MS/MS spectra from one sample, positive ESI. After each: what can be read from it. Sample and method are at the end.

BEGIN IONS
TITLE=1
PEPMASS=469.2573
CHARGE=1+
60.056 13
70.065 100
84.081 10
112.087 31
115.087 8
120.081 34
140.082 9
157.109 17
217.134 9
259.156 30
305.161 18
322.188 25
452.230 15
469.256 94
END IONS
Peaks explained: 120.081 C8H10N+, 112.087 C5H10N3+, 70.065 C4H8N+. [M+H]+ of C24H32N6O4; a weak lead is Arg-Phe-Phe, NC(N)=NCCCC(N)C(=O)NC(Cc1ccccc1)C(=O)NC(Cc1ccccc1)C(=O)O or something close to it. Class: Polypeptides. Observed at 3.1 min.
Candidates for C24H32N6O4 [M+H]+, with the chance of each: Arg-Phe-Phe, NC(N)=NCCCC(N)C(=O)NC(Cc1ccccc1)C(=O)NC(Cc1ccccc1)C(=O)O 0.70; none of these 0.30

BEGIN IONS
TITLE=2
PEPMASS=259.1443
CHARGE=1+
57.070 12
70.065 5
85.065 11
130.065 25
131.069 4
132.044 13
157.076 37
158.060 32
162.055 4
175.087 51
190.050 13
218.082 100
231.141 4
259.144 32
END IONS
Fragments: 175.087 C10H11N2O+, 158.060 C10H8NO+, 157.076 C10H9N2+, 132.044 C8H6NO+, 130.065 C9H8N+, 57.070 C4H9+. Ion C15H19N2O2+, likely [M+H]+ of C15H18N2O2; structure open. Observed at 3.6 min.

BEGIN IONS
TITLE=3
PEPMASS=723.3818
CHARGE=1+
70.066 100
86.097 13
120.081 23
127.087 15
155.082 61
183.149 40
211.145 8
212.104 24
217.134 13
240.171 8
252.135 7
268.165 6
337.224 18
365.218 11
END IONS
By mass alone: 155.082 C7H11N2O2+, 127.087 C6H11N2O+, 120.081 C8H10N+, 86.097 C5H12N+, 70.066 C4H8N+. Possible markers: 120.081 (phenylalanine immonium), 70.066 (proline immonium). Observed at 3.1 min.

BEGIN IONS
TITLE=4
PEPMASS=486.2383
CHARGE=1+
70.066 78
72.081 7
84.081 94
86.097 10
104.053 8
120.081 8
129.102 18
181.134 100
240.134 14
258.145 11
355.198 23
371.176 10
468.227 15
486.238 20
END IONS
Ion C21H36N5O6S+, likely [M+H]+ of C21H35N5O6S; structure open. Observed at 2.4 min.
Candidates for C21H35N5O6S [M+H]+, with the chance of each: CSCCC1NC(=O)C(CCC(=O)O)NC(=O)C(CCCCN)NC(=O)C2CCCN2C1=O (in silico) 0.10; CSCCC1NC(=O)C(CCCCN)NC(=O)C(CCC(=O)O)NC(=O)C2CCCN2C1=O (in silico) 0.05; none of these 0.85

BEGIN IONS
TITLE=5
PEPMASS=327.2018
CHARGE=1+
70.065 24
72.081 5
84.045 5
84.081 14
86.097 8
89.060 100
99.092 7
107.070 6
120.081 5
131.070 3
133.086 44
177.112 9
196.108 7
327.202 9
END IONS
By mass alone: 133.086 C6H13O3+, 120.081 C8H10N+, 107.070 C4H11O3+, 99.092 C5H11N2+, 89.060 C4H9O2+, 86.097 C5H12N+, 84.081 C5H10N+, 70.065 C4H8N+. Possible markers: 133.086 (polyethylene glycol unit), 89.060 (polyethylene glycol unit), 70.065 (proline immonium). Observed at 2.3 min.

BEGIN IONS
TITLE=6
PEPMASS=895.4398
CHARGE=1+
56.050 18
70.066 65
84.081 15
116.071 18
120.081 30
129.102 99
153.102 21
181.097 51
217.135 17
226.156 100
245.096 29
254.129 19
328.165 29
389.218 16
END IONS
By mass alone: 153.102 C8H13N2O+, 129.102 C6H13N2O+, 120.081 C8H10N+, 116.071 C5H10NO2+, 84.081 C5H10N+, 70.066 C4H8N+. Possible markers: 120.081 (phenylalanine immonium), 84.081 (lysine or pipecolate immonium), 70.066 (proline immonium). Observed at 2.8 min.

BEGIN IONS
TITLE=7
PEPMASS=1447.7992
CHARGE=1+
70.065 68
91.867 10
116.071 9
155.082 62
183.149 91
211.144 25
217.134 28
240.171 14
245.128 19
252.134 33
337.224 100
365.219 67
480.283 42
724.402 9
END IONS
Ion C74H107N14O16+, likely [2M+H]+ of C37H53N7O8; structure open. Another ion of the same compound would help confirm this. Observed at 3.4 min.

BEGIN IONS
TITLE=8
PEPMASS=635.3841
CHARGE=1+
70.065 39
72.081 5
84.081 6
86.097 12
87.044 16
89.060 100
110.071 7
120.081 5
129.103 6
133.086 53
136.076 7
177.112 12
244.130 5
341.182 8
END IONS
By mass alone: 136.076 C8H10NO+, 133.086 C6H13O3+, 110.071 C5H8N3+, 89.060 C4H9O2+, 87.044 C4H7O2+, 86.097 C5H12N+, 84.081 C5H10N+, 70.065 C4H8N+. Possible markers: 133.086 (polyethylene glycol unit), 89.060 (polyethylene glycol unit), 70.065 (proline immonium). Observed at 3.2 min.

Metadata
Organism listed for the study: Bacteria
Instrument: Q Exactive
Study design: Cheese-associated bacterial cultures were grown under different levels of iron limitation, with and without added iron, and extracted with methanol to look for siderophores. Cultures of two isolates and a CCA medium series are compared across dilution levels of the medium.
Run details: strain: JB182
Title: Cheese culture extracts 20190516
Repository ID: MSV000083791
